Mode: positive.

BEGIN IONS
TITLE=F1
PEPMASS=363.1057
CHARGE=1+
287.0538 38 C15H11O6+ loss of C3H8O2
289.0693 10
297.0376 36
300.0255 25
305.0642 54 C15H13O7+ loss of C3H6O
315.0482 242 C16H11O7+ loss of C2H8O
318.0351 23
319.0790 35
322.0852 21
330.0721 34 C17H14O7+•
333.0586 278
340.0938 22
348.0823 71 C17H16O8+•
363.1054 999 precursor
END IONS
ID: Ion C18H19O8+, likely [M+H]+ of C18H18O8; structure open. Class: Benzopyrans. It comes off at 3.5 min.

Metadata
Source: Globba schomburgkii
MS platform: Q Exactive
Preparation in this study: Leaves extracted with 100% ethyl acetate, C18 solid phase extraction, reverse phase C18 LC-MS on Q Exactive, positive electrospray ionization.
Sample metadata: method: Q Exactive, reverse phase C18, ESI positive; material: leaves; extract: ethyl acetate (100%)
Title: sdiv ecometabolomics toydataset
Tags: ecometabolomics
Accession: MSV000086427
